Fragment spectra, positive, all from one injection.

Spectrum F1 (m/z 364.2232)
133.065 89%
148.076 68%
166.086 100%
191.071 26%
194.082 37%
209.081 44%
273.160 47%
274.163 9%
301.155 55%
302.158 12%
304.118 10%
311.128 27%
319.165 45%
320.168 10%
Mass differences fit C2H7N to 319.165, C3H9NO2 to 273.160. Formula candidates: C19H30N3O4+ (score 0.70, explains 82%). If right, neutral C19H29N3O4, [M+H]+. Under C19H30N3O4+: main product ions: 319.165 C17H23N2O4+, 301.155 C17H21N2O3+, 273.160 C16H21N2O2+, 209.081 C11H13O4+, 194.082 C10H12NO3+, 191.071 C11H11O3+, 166.086 C9H12NO2+, 148.076 C9H10NO+, 133.065 C9H9O+. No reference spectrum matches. tR 194 s.

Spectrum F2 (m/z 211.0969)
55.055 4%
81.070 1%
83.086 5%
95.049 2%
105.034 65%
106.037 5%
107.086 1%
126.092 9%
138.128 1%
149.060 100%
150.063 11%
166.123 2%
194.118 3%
Likely 2-(2-Hydroxyethoxy)ethyl benzoate, O=C(OCCOCCO)c1ccccc1 (C11H14O4, [M+H]+). Likely class: Benzene and substituted derivatives. tR 191 s.
Peak formulas, by exact mass: 149.060 C9H9O2+ (piece *CCOC(=O)c1ccccc1); 105.034 C7H5O+ benzoyl; 83.086 C6H11+ loss of C5H4O4; 55.055 C4H7+ loss of C7H8O4
Structure candidates for C11H14O4 [M+H]+, most likely first: 2-(2-Hydroxyethoxy)ethyl benzoate, O=C(OCCOCCO)c1ccccc1: 75%; other: 25%

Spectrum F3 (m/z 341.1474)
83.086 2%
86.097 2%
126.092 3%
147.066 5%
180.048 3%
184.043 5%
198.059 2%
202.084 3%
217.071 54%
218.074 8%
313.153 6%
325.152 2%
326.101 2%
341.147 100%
Tentative composition C17H22N2NaO4+. This scan alone may not settle the call. tR 193 s.
Peak formulas, by exact mass: 341.147 C17H22N2NaO4+ precursor; 313.153 C16H22N2NaO3+ loss of CO; 217.071 C10H12NNaO3+•; 202.084 C10H13NNaO2+ loss of C7H9NO2; 147.066 C6H11O4+ loss of C11H11N2Na; 126.092 C7H12NO+

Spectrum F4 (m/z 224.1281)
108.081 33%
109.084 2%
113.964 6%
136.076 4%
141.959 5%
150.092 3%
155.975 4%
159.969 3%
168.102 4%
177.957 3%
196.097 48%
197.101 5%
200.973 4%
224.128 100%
Tentative composition C12H18NO3+. tR 201 s.
Peak formulas, by exact mass: 224.128 C12H18NO3+ precursor; 196.097 C10H14NO3+ loss of C2H4; 168.102 C9H14NO2+ loss of C3H4O; 150.092 C9H12NO+ loss of C3H6O2; 136.076 C8H10NO+ loss of C4H8O2; 108.081 C7H10N+ loss of C5H8O3

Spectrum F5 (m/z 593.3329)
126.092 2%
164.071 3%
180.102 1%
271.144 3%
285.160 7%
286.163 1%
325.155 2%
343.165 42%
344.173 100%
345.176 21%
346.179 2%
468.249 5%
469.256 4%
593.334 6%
Likely formula C33H44N4O6 ([M+H]+, ion C33H45N4O6+). Likely class: Tetrapyrroles and derivatives. tR 200 s.
Peak formulas, by exact mass: 593.334 C33H45N4O6+ precursor; 468.249 C26H34N3O5+ loss of C7H11NO; 344.173 C19H24N2O4+•; 343.165 C19H23N2O4+; 285.160 C17H21N2O2+
Structure candidates for C33H44N4O6 [M+H]+, most likely first: CCC1=C(C)C(Cc2[nH]c(C=C3N=C(CC4NC(=O)C(C)C4CC)C(C)=C3CCC(=O)O)c(CCC(=O)O)c2C)NC1=O (in silico): 16%; other: 84%

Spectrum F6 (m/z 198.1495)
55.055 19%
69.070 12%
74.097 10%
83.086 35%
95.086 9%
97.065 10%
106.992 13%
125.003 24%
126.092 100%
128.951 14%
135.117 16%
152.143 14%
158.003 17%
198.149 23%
Tentative composition C11H20NO2+. tR 196 s.
Peak formulas, by exact mass: 198.149 C11H20NO2+ precursor; 152.143 C10H18N+ loss of CH2O2; 135.117 C10H15+ loss of CH5NO2; 126.092 C7H12NO+ loss of C4H8O; 97.065 C6H9O+ loss of C5H11NO; 95.086 C7H11+ loss of C4H9NO2; 83.086 C6H11+ loss of C5H9NO2; 74.097 C4H12N+ loss of C7H8O2; 69.070 C5H9+ loss of C6H11NO2; 55.055 C4H7+ loss of C7H13NO2

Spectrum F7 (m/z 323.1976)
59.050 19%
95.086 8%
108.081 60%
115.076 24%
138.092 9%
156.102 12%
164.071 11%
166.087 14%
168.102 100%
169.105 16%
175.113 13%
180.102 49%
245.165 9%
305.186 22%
Tentative composition C17H27N2O4+. tR 191 s.
Peak formulas, by exact mass: 305.186 C17H25N2O3+ loss of H2O; 245.165 C15H21N2O+ loss of C2H6O3; 180.102 C10H14NO2+ loss of C7H13NO2; 175.113 C12H15O+ loss of C5H12N2O3; 168.102 C9H14NO2+ loss of C8H13NO2; 166.087 C9H12NO2+ loss of C8H15NO2; 164.071 C9H10NO2+ loss of C8H17NO2; 156.102 C8H14NO2+ loss of C9H13NO2; 138.092 C8H12NO+ loss of C9H15NO3; 115.076 C6H11O2+; 108.081 C7H10N+; 95.086 C7H11+; 59.050 C3H7O+

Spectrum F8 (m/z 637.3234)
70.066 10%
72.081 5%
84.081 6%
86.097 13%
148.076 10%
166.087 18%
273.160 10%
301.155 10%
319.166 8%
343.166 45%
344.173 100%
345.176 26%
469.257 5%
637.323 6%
Likely formula C17H22N2O4 ([2M+H]+, ion C34H45N4O8+). This ion alone may not settle the call. tR 191 s.
Peak formulas, by exact mass: 637.323 C34H45N4O8+ precursor; 469.257 C23H37N2O8+ loss of C11H8N2; 344.173 C19H24N2O4+•; 343.166 C19H23N2O4+; 319.166 C17H23N2O4+; 301.155 C17H21N2O3+; 273.160 C16H21N2O2+; 166.087 C9H12NO2+; 148.076 C9H10NO+; 86.097 C5H12N+; 84.081 C5H10N+; 72.081 C4H10N+; 70.066 C4H8N+

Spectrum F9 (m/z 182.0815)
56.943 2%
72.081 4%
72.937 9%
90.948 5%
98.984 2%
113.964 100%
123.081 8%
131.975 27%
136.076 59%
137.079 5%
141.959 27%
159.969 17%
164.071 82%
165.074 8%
Tentative composition C9H12NO3+. Some main peaks are unassigned, so the spectrum may be mixed. tR 188 s.

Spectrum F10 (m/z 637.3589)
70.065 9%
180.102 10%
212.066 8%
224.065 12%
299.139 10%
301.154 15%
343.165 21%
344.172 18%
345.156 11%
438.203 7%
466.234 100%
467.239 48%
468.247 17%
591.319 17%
Tentative composition C35H49N4O7+. tR 205 s.
Peak formulas, by exact mass: 591.319 C33H43N4O6+ loss of C2H6O; 466.234 C26H32N3O5+ loss of C9H17NO2; 438.203 C24H28N3O5+ loss of C11H21NO2; 345.156 C17H21N4O4+; 344.172 C16H26NO7+; 343.165 C19H23N2O4+; 301.154 C17H21N2O3+; 299.139 C17H19N2O3+; 212.066 C8H10N3O4+; 180.102 C10H14NO2+; 70.065 C4H8N+

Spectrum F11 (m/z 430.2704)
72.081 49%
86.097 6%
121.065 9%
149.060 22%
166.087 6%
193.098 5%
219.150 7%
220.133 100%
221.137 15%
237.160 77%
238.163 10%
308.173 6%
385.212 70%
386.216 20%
Mass differences fit C2H7N to 385.212. Formula candidates: C24H36N3O4+ (score 0.57, explains 88%). If right, neutral C24H35N3O4, [M+H]+. Under C24H36N3O4+: fragments: 385.212 C22H29N2O4+, 237.160 C13H21N2O2+, 220.133 C13H18NO2+, 219.150 C13H19N2O+, 193.098 C10H13N2O2+, 166.087 C9H12NO2+, 149.060 C9H9O2+, 121.065 C8H9O+, 86.097 C5H12N+, 72.081 C4H10N+. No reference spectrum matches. tR 194 s.

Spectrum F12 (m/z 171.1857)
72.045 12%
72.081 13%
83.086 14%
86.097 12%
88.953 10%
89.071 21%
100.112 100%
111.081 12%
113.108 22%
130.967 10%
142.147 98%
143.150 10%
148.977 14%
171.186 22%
Likely formula C10H22N2 ([M+H]+, ion C10H23N2+). tR 190 s.
Peak formulas, by exact mass: 171.186 C10H23N2+ precursor; 113.108 C6H13N2+ loss of C4H10; 100.112 C6H14N+ loss of C4H9N; 86.097 C5H12N+ loss of C5H11N; 83.086 C6H11+ loss of C4H12N2; 72.081 C4H10N+ loss of C6H13N

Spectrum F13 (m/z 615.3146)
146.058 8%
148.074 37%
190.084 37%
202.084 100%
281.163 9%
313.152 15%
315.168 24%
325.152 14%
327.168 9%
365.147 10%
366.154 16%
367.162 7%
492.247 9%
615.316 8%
Tentatively Urobilinogen, CCC1=C(C)C(Cc2[nH]c(Cc3[nH]c(CC4NC(=O)C(C)=C4CC)c(C)c3CCC(=O)O)c(CCC(=O)O)c2C)NC1=O (C33H44N4O6, [M+Na]+). Likely class: Tetrapyrroles and derivatives. tR 201 s.
Peak formulas, by exact mass: 615.316 C33H44N4NaO6+ precursor; 492.247 C26H35N3NaO5+ loss of C7H9NO; 367.162 C16H23N4O6+; 366.154 C16H22N4O6+•; 327.168 C17H24N2NaO3+; 325.152 C17H22N2NaO3+; 315.168 C16H24N2NaO3+; 313.152 C16H22N2NaO3+; 281.163 C16H22N2NaO+; 202.084 C10H13NNaO2+; 190.084 C9H13NNaO2+; 148.074 C7H11NNaO+; 146.058 C7H9NNaO+
Structure candidates for C33H44N4O6 [M+Na]+, most likely first: Urobilinogen, CCC1=C(C)C(Cc2[nH]c(Cc3[nH]c(CC4NC(=O)C(C)=C4CC)c(C)c3CCC(=O)O)c(CCC(=O)O)c2C)NC1=O: 63%; CCC1=C(C)C(Cc2[nH]c(Cc3[nH]c(CC4NC(=O)C(CC)=C4C)c(C)c3CCC(=O)O)c(CCC(=O)O)c2C)NC1=O: 4%; other: 33%

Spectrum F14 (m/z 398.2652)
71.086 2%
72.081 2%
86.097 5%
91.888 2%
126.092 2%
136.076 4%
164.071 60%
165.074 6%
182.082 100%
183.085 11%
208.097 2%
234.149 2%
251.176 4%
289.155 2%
Tentative composition C20H36N3O5+. This ion alone may not settle the call. tR 200 s.
Peak formulas, by exact mass: 182.082 C9H12NO3+; 164.071 C9H10NO2+; 86.097 C5H12N+

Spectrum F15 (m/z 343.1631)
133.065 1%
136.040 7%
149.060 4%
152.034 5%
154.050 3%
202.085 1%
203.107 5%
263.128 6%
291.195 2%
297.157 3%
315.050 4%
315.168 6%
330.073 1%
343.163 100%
Tentative composition C17H24N2NaO4+. tR 199 s.
Peak formulas, by exact mass: 343.163 C17H24N2NaO4+ precursor; 315.168 C16H24N2NaO3+ loss of CO; 297.157 C16H22N2NaO2+ loss of CH2O2; 263.128 C15H19O4+ loss of C2H5N2Na; 203.107 C13H15O2+ loss of C4H9N2NaO2; 202.085 C10H13NNaO2+ loss of C7H11NO2; 154.050 C7H8NO3+ loss of C10H16NNaO; 152.034 C7H6NO3+ loss of C10H18NNaO; 149.060 C9H9O2+ loss of C8H15N2NaO2; 136.040 C7H6NO2+; 133.065 C9H9O+

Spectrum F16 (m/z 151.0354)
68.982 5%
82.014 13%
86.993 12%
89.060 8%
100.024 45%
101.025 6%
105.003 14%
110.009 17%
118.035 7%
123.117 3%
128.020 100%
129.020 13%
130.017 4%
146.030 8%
Probably not a sample metabolite as such: magnesium adduct ion, MgC5H7N2O2+. tR 189 s.

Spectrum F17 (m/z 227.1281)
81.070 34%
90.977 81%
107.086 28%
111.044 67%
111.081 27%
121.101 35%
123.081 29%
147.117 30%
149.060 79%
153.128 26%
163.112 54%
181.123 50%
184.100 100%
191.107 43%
Mass differences fit 2 H2O to 191.107, CH2O2 to 181.123, CH2O2 + H2O to 163.112, C6H10O4 to 81.070. Low-mass fragments fit 163.112 C11H15O+, 153.128 C10H17O+, 147.117 C11H15+, 123.081 C8H11O+, 121.101 C9H13+, 111.081 C7H11O+, 111.044 C6H7O2+, 107.086 C8H11+, 81.070 C6H9+. Formula: undetermined. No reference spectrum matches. tR 195 s.

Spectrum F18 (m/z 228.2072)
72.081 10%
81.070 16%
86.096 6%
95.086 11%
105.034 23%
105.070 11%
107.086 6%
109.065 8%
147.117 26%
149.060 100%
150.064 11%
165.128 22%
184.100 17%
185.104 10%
Low-mass fragments fit 95.086 C7H11+, 86.096 C5H12N+, 81.070 C6H9+, 72.081 C4H10N+. Formula: undetermined. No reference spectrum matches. tR 192 s.

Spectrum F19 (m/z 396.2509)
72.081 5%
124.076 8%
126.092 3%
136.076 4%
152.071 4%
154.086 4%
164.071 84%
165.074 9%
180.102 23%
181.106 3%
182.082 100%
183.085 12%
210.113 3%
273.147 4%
Formula candidates: C18H39NO6P+ (score 0.50, explains 83%). If right, neutral C18H38NO6P, [M+H]+. Under C18H39NO6P+: fragments: 182.082 C9H12NO3+, 180.102 C10H14NO2+, 164.071 C9H10NO2+, 152.071 C8H10NO2+, 124.076 C7H10NO+, 72.081 C4H10N+. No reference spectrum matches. tR 189 s.

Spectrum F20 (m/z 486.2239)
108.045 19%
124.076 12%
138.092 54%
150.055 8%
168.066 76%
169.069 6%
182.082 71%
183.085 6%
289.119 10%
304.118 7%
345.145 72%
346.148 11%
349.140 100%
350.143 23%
Formula candidates: C25H32N3O7+ (score 0.52, explains 91%). If right, neutral C25H31N3O7, [M+H]+. Under C25H32N3O7+: main product ions: 349.140 C17H21N2O6+, 345.145 C18H21N2O5+, 304.118 C16H18NO5+, 289.119 C15H17N2O4+, 182.082 C9H12NO3+, 168.066 C8H10NO3+, 150.055 C8H8NO2+, 138.092 C8H12NO+, 124.076 C7H10NO+, 108.045 C6H6NO+. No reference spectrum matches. tR 193 s.

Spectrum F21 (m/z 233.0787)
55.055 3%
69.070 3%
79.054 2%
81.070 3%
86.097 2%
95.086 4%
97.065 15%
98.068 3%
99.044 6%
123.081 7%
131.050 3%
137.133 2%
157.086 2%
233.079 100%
Low-mass fragments fit 157.086 C8H13O3+, 123.081 C8H11O+, 99.044 C5H7O2+, 97.065 C6H9O+, 95.086 C7H11+, 86.097 C5H12N+, 81.070 C6H9+, 79.054 C6H7+, 69.070 C5H9+, 55.055 C4H7+. Formula: undetermined. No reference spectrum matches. tR 192 s.

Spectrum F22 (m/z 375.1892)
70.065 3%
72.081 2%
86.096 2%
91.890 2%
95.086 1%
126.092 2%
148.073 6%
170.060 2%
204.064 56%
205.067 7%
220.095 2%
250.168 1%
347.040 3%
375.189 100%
Tentative composition C18H28N2NaO5+. tR 197 s.
Peak formulas, by exact mass: 375.189 C18H28N2NaO5+ precursor; 220.095 C10H15NNaO3+ loss of C8H13NO2; 204.064 C9H11NNaO3+ loss of C9H17NO2; 170.060 C11H8NO+; 148.073 C7H11NNaO+; 70.065 C4H8N+

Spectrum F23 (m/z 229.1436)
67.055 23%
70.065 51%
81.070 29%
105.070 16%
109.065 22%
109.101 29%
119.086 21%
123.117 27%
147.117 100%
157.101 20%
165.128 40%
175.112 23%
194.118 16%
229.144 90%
Mass differences fit 3 H2O to 175.112, CH2O2 + H2O to 165.128. Low-mass fragments fit 165.128 C11H17O+, 123.117 C9H15+, 109.101 C8H13+, 109.065 C7H9O+, 81.070 C6H9+, 70.065 C4H8N+, 67.055 C5H7+. Often a marker: 70.065 (proline immonium); isomers are possible. Formula: undetermined. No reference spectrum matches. tR 185 s.

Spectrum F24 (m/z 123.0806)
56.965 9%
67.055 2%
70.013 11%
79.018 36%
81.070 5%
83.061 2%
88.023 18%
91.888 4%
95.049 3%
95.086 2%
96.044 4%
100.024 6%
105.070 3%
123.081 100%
Likely formula C8H10O ([M+H]+, ion C8H11O+). tR 204 s.

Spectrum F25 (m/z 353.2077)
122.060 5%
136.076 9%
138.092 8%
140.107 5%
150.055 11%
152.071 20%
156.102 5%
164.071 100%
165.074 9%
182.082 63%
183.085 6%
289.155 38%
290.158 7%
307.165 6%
Tentative composition C18H29N2O5+. This ion alone may not settle the call. tR 196 s.
Peak formulas, by exact mass: 307.165 C16H23N2O4+ loss of C2H6O; 289.155 C16H21N2O3+ loss of C2H8O2; 182.082 C9H12NO3+ loss of C9H17NO2; 164.071 C9H10NO2+ loss of C9H19NO3; 156.102 C8H14NO2+ loss of C10H15NO3; 152.071 C8H10NO2+; 150.055 C8H8NO2+; 140.107 C8H14NO+; 138.092 C8H12NO+; 136.076 C8H10NO+; 122.060 C7H8NO+

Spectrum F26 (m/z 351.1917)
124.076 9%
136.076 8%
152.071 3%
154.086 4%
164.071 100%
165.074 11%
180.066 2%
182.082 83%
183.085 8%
Formula candidates: C18H27N2O5+ (score 0.88, explains 83%). If right, neutral C18H26N2O5, [M+H]+. Under C18H27N2O5+: fragment formulas: 182.082 C9H12NO3+, 164.071 C9H10NO2+, 136.076 C8H10NO+, 124.076 C7H10NO+. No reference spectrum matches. tR 188 s.

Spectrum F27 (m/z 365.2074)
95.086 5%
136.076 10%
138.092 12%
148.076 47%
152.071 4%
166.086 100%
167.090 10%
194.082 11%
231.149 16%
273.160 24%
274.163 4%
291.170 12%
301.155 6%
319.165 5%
Tentative composition C19H29N2O5+. tR 206 s.
Peak formulas, by exact mass: 319.165 C17H23N2O4+ loss of C2H6O; 301.155 C17H21N2O3+ loss of C2H8O2; 291.170 C16H23N2O3+ loss of C3H6O2; 273.160 C16H21N2O2+ loss of C3H8O3; 231.149 C14H19N2O+ loss of C5H10O4; 194.082 C10H12NO3+ loss of C9H17NO2; 166.086 C9H12NO2+ loss of C10H17NO3; 152.071 C8H10NO2+; 148.076 C9H10NO+; 138.092 C8H12NO+; 136.076 C8H10NO+; 95.086 C7H11+

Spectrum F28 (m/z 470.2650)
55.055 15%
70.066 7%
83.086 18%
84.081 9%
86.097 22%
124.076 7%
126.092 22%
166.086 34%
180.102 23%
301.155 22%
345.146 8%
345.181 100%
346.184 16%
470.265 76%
Tentative composition C26H36N3O5+. May be an in-source fragment. tR 195 s.
Peak formulas, by exact mass: 470.265 C26H36N3O5+ precursor; 345.181 C19H25N2O4+ loss of C7H11NO; 345.146 C18H21N2O5+ loss of C8H15N; 301.155 C17H21N2O3+ loss of C9H15NO2; 180.102 C10H14NO2+; 166.086 C9H12NO2+; 126.092 C7H12NO+; 124.076 C7H10NO+; 86.097 C5H12N+; 84.081 C5H10N+; 83.086 C6H11+; 70.066 C4H8N+; 55.055 C4H7+

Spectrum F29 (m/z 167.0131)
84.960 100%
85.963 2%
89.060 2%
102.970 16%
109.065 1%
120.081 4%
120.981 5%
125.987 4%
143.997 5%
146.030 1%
Likely inorganic or metal-containing ion. tR 196 s.

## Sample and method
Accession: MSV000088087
